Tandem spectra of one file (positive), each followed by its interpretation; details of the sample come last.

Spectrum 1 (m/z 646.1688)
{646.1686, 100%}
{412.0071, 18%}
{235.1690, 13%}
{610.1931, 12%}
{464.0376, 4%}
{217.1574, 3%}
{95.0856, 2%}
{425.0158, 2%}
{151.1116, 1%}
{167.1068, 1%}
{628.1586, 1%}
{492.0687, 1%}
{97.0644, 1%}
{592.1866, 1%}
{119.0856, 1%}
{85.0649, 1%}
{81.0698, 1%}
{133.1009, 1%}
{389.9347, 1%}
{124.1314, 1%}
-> Losses from the precursor: HCl to 610.1931. Small ions: 151.1116 C10H15O+, 119.0856 C9H11+, 95.0856 C7H11+, 85.0649 C5H9O+, 81.0698 C6H9+. tR 6.1 min.

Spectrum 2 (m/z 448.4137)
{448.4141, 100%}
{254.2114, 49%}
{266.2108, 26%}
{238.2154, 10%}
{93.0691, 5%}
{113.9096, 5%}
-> Candidate ion formulas, none certain: C29H54NO2+ (89% of fragment height). The first would be C29H53NO2 as [M+H]+. Under C29H54NO2+: fragments: 266.2108 C16H28NO2+, 254.2114 C15H28NO2+, 238.2154 C15H28NO+, 93.0691 C7H9+. tR 6.1 min.

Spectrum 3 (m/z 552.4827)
{89.0597, 100%}
{133.0857, 45%}
{85.1013, 12%} = C6H13+
{535.4560, 12%} = C30H63O7+ (loss of NH3)
{283.1747, 11%} = C12H27O7+
{177.1114, 8%}
{97.1012, 6%} = C7H13+
{83.0858, 5%} = C6H11+
{389.2640, 4%}
{369.9683, 4%}
{336.4000, 3%}
{416.8732, 3%}
{86.1225, 3%}
{117.8887, 3%}
-> [M+NH4]+ of C30H62O7; a weak lead is CCCCCCCCCCCCCCCCCCOCCOCCOCCOCCOCCOCCO or something close to it. tR 6.2 min.
Candidates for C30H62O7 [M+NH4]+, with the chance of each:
- CCCCCCCCCCCCCCCCCCOCCOCCOCCOCCOCCOCCO, p=0.64
- none of these, p=0.36

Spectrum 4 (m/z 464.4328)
{89.0597, 100%}
{265.0104, 56%}
{133.0860, 40%}
{85.1013, 31%} = C6H13+
{195.1222, 27%} = C8H19O5+
{447.4058, 16%} = C26H55O5+ (loss of NH3)
{149.0233, 11%}
{446.2238, 6%}
{177.1120, 6%}
{107.0702, 5%} = C4H11O3+
{362.4066, 4%}
{151.0963, 3%}
{323.2497, 3%}
{419.1838, 3%}
{111.1169, 3%}
{330.6583, 3%}
-> [M+NH4]+ of C26H54O5; a weak lead is 2-[2-[2-(2-octadecoxyethoxy)ethoxy]ethoxy]ethanol, CCCCCCCCCCCCCCCCCCOCCOCCOCCOCCO or something close to it. tR 6.2 min.
Candidates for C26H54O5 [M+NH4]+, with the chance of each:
- 2-[2-[2-(2-octadecoxyethoxy)ethoxy]ethoxy]ethanol, CCCCCCCCCCCCCCCCCCOCCOCCOCCOCCO, p=0.66
- none of these, p=0.34

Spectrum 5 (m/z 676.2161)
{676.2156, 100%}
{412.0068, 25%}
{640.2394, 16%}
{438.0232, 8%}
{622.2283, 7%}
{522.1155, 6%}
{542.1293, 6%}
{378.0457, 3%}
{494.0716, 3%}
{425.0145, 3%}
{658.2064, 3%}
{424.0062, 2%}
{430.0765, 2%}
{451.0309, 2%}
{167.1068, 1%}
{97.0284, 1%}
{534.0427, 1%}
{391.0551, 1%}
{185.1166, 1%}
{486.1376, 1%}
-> Losses from the precursor: H2O to 658.2064, HCl to 640.2394. tR 6.3 min.

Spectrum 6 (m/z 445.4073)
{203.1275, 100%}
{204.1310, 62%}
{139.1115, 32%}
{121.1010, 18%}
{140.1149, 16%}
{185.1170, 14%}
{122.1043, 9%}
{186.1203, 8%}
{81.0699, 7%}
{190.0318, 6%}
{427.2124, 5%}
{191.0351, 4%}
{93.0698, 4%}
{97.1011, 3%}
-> Small ions: 139.1115 C9H15O+, 121.1010 C9H13+, 81.0699 C6H9+. tR 6.4 min.

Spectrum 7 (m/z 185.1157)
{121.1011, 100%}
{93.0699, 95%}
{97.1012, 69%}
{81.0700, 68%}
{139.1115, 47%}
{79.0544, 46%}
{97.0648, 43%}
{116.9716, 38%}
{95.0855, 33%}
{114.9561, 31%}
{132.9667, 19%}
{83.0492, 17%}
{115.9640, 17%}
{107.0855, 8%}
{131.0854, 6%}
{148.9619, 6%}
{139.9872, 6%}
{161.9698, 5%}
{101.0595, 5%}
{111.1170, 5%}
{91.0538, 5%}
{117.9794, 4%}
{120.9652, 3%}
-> Small ions: 139.1115 C9H15O+, 121.1011 C9H13+, 111.1170 C8H15+, 107.0855 C8H11+, 101.0595 C5H9O2+, 97.1012 C7H13+, 97.0648 C6H9O+, 95.0855 C7H11+, 93.0699 C7H9+, 83.0492 C5H7O+, 81.0700 C6H9+, 79.0544 C6H7+. tR 6.4 min.

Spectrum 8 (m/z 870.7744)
{203.1275, 100%} = C10H19O4+
{139.1115, 20%} = C9H15O+
{315.2530, 14%} = C18H35O4+
{185.1171, 12%} = C10H17O3+
{121.1010, 11%} = C9H13+
{427.3799, 5%}
{81.0700, 4%}
-> Ion formula probably C52H104NO8+. Another ion of the same compound would help confirm this. tR 6.4 min.

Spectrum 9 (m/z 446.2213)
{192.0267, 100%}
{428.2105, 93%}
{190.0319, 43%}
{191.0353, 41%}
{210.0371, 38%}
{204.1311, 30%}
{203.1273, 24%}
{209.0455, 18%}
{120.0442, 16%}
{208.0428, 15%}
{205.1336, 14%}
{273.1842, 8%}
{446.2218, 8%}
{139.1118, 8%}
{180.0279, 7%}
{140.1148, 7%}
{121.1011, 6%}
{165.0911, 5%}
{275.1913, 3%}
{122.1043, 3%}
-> Losses from the precursor: H2O to 428.2105. Small ions: 139.1118 C9H15O+, 121.1011 C9H13+. tR 6.4 min.

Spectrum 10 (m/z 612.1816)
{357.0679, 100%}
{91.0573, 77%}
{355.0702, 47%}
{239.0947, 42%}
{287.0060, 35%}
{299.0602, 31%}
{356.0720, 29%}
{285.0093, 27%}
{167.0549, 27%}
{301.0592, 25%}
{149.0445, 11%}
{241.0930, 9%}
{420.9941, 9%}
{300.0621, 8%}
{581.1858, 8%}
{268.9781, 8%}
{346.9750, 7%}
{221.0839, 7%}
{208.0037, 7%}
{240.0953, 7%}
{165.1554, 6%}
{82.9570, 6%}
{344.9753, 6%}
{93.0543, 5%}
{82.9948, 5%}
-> Small ions: 149.0445 C5H9O5+, 93.0543 C3H9O3+. tR 7.3 min.

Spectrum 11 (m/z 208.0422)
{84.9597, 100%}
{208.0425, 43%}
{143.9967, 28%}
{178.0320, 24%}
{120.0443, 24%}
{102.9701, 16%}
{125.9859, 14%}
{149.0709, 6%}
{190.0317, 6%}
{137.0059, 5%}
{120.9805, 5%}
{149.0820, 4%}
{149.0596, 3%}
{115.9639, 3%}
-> Probably not a sample metabolite as such: calcium adduct ion, CaC4H14N3O2S+. tR 7.7 min.

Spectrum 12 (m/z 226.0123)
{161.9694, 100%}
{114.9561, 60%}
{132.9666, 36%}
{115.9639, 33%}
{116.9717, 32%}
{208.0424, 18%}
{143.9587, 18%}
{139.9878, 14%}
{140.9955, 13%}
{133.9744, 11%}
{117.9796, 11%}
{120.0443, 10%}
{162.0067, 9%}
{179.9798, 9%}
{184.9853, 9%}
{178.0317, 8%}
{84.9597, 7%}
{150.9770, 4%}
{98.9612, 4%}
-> Likely inorganic or metal-containing ion. tR 7.7 min.

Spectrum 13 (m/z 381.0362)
{234.0041, 100%} = C11H8NOS2+
{381.0360, 94%} = C19H13N2O3S2+ (precursor)
{261.9990, 24%} = C12H8NO2S2+
{240.9119, 13%}
{114.9669, 8%} = C4H3S2+
{222.9007, 6%}
-> Ion formula probably C19H13N2O3S2+. tR 7.8 min.

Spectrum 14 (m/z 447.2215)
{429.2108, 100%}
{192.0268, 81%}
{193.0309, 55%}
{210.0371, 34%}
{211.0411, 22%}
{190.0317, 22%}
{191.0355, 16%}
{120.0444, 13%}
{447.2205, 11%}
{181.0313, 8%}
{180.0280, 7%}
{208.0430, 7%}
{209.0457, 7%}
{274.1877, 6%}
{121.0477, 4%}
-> Losses from the precursor: H2O to 429.2108. Candidate ion formulas, none certain: C20H32N4NaO6+ (92% of fragment height). tR 7.8 min.

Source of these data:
Organism or sample type: Pseudomonas
Mass spectrometer: Q Exactive
Sample: fraction: 18
Title: Fractions Pseudomonas
